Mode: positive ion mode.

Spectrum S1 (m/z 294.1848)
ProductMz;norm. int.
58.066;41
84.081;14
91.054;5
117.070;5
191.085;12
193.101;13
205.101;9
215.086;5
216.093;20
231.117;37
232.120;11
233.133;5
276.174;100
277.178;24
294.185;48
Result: [M+H]+ of C20H23NO, probably E-10-Hydroxyamitriptyline, CN(C)CCC=C1c2ccccc2CC(O)c2ccccc21. Observed at 2.5 min.
Ranked candidates for C20H23NO [M+H]+: 73% E-10-Hydroxyamitriptyline, CN(C)CCC=C1c2ccccc2CC(O)c2ccccc21; 5% CN(C)CCCC1(O)c2ccccc2C=Cc2ccccc21; 22% none of these
Peaks: 294.185 C20H24NO+ (precursor); 276.174 C20H22N+ loss of H2O; 233.133 C18H17+ loss of C2H7NO; 231.117 C18H15+ loss of C2H9NO; 216.093 C17H12+•; 205.101 C16H13+ loss of C4H11NO; 193.101 C15H13+ loss of C5H11NO; 191.085 C15H11+ loss of C5H13NO; 117.070 C9H9+ loss of C11H15NO; 91.054 C7H7+ benzyl/tropylium; 84.081 C5H10N+; 58.066 C3H8N+ dimethyliminium

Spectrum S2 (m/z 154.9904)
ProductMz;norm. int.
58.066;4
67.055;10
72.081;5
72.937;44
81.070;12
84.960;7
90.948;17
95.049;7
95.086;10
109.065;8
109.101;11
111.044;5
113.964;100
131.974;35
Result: Probably not a sample metabolite as such: iron adduct ion, FeC4H7N2O+. Observed at 2.5 min.

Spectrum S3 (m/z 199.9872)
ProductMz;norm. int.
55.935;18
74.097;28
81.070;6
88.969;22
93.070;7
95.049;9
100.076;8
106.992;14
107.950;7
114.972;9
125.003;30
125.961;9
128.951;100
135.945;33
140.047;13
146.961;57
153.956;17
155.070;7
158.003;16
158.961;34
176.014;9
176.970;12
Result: Likely inorganic or metal-containing ion. Observed at 2.5 min.

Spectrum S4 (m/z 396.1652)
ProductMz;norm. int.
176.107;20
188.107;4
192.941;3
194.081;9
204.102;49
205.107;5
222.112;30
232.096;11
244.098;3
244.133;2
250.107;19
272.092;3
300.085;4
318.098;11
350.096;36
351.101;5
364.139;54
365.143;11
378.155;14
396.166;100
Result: Best ion formula, uncertain: C19H26NO8+. This ion alone may not settle the call. Observed at 2.5 min.
Peaks: 396.166 C19H26NO8+ (precursor); 378.155 C19H24NO7+ loss of H2O; 364.139 C18H22NO7+ loss of CH4O; 318.098 C16H16NO6+ loss of C3H10O2; 250.107 C13H16NO4+ loss of C6H10O4; 244.133 C15H18NO2+ loss of C4H8O6; 244.098 C14H14NO3+ loss of C5H12O5; 232.096 C13H14NO3+ loss of C6H12O5; 222.112 C12H16NO3+ loss of C7H10O5; 204.102 C12H14NO2+ loss of C7H12O6; 194.081 C10H12NO3+; 188.107 C12H14NO+; 176.107 C11H14NO+

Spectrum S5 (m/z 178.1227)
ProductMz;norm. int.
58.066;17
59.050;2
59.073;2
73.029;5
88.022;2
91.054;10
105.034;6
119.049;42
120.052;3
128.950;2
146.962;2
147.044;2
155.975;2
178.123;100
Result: C11H16NO+; most likely C11H16NO as [M]+. No structure assigned. Observed at 2.6 min.
Ranked candidates for C11H16NO [M]+: 52% trimethyl(phenacyl)azanium, C[N+](C)(C)CC(=O)c1ccccc1; 48% none of these
Peaks: 178.123 C11H16NO+ (precursor); 119.049 C8H7O+ loss of C3H9N; 105.034 C7H5O+ loss of C4H11N; 91.054 C7H7+ loss of C4H9NO; 59.050 C3H7O+ loss of C8H9N; 58.066 C3H8N+ loss of C8H8O

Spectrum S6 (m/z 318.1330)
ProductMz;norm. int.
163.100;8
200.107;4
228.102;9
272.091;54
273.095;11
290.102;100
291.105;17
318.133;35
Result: C17H20NO5+; most likely C17H19NO5 as [M+H]+. No structure assigned. Observed at 2.6 min.
Peaks: 318.133 C17H20NO5+ (precursor); 290.102 C15H16NO5+ loss of C2H4; 272.091 C15H14NO4+ loss of C2H6O; 228.102 C14H14NO2+ loss of C3H6O3; 200.107 C13H14NO+ loss of C4H6O4

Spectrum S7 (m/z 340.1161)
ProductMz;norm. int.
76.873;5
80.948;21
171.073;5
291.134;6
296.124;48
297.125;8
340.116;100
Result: Best ion formula, uncertain: C17H19NNaO5+. This ion alone may not settle the call. Observed at 2.7 min.

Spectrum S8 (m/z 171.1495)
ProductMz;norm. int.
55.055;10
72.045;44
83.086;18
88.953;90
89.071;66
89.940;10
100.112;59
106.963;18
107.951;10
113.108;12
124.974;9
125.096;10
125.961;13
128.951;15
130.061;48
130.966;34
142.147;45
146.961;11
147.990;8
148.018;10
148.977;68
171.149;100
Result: C9H19N2O+; most likely C9H18N2O as [M+H]+. No structure assigned. Observed at 2.7 min.

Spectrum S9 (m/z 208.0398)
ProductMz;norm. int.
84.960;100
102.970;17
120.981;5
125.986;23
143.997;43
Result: Probably not a sample metabolite as such: calcium adduct ion, CaC7H10N3O2+. Observed at 2.7 min.

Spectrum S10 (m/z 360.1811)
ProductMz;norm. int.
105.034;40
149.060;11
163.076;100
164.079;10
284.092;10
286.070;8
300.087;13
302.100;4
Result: C20H26NO5+; most likely C20H22O5 as [M+NH4]+. No structure assigned. A better scan would help confirm this. Observed at 2.7 min.
Ranked candidates for C20H22O5 [M+NH4]+: 27% Di(propylene glycol) dibenzoate, CC(COCC(C)OC(=O)c1ccccc1)OC(=O)c1ccccc1; 11% 2-(2-benzoyloxypropoxy)propyl benzoate, CC(COC(=O)c1ccccc1)OCC(C)OC(=O)c1ccccc1; 7% 3-(3-benzoyloxypropoxy)propyl benzoate, O=C(OCCCOCCCOC(=O)c1ccccc1)c1ccccc1; 6% 2-(1-benzoyloxypropan-2-yloxy)propyl benzoate, CC(COC(=O)c1ccccc1)OC(C)COC(=O)c1ccccc1; 49% none of these
Peaks: 163.076 C10H11O2+ loss of C10H15NO3; 149.060 C9H9O2+; 105.034 C7H5O+

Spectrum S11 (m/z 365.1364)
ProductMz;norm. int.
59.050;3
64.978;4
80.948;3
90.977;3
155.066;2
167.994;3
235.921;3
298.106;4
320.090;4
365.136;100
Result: Best ion formula, uncertain: C20H22NaO5+. A better scan would help confirm this. Observed at 2.7 min.

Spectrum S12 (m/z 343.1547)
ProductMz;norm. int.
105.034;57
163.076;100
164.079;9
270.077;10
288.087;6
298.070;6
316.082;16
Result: [M+H]+ of C20H22O5; best candidate, uncertain: Di(propylene glycol) dibenzoate, CC(COCC(C)OC(=O)c1ccccc1)OC(=O)c1ccccc1. Observed at 2.7 min.
Ranked candidates for C20H22O5 [M+H]+: 60% Di(propylene glycol) dibenzoate, CC(COCC(C)OC(=O)c1ccccc1)OC(=O)c1ccccc1; 11% 2-(2-benzoyloxypropoxy)propyl benzoate, CC(COC(=O)c1ccccc1)OCC(C)OC(=O)c1ccccc1; 10% 3-(3-benzoyloxypropoxy)propyl benzoate, O=C(OCCCOCCCOC(=O)c1ccccc1)c1ccccc1; 9% 2-(1-benzoyloxypropan-2-yloxy)propyl benzoate, CC(COC(=O)c1ccccc1)OC(C)COC(=O)c1ccccc1; 10% none of these
Peaks: 163.076 C10H11O2+ loss of C10H12O3; 105.034 C7H5O+

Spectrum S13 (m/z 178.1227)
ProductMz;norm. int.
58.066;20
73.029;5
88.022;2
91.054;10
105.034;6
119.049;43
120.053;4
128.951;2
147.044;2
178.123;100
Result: C11H16NO+; most likely C11H16NO as [M]+. No structure assigned. Observed at 2.7 min.
Ranked candidates for C11H16NO [M]+: 52% trimethyl(phenacyl)azanium, C[N+](C)(C)CC(=O)c1ccccc1; 48% none of these
Peaks: 178.123 C11H16NO+ (precursor); 119.049 C8H7O+ loss of C3H9N; 105.034 C7H5O+ loss of C4H11N; 91.054 C7H7+ loss of C4H9NO; 58.066 C3H8N+ loss of C8H8O

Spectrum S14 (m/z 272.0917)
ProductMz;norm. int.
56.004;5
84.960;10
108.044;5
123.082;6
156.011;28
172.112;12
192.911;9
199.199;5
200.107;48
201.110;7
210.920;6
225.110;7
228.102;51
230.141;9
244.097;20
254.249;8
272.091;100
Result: Best ion formula, uncertain: C15H14NO4+. Observed at 2.8 min.
Peaks: 272.091 C15H14NO4+ (precursor); 244.097 C14H14NO3+ loss of CO; 228.102 C14H14NO2+ loss of CO2; 200.107 C13H14NO+ loss of C2O3; 172.112 C12H14N+ loss of C3O4; 108.044 C6H6NO+ loss of C9H8O3

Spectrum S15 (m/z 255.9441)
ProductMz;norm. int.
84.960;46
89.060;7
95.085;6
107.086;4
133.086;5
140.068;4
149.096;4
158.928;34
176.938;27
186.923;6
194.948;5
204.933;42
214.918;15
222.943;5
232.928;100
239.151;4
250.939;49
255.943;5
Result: Likely inorganic or metal-containing ion. Observed at 2.8 min.

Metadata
Sample origin: Homo sapiens
Mass spectrometer: Q Exactive
Sample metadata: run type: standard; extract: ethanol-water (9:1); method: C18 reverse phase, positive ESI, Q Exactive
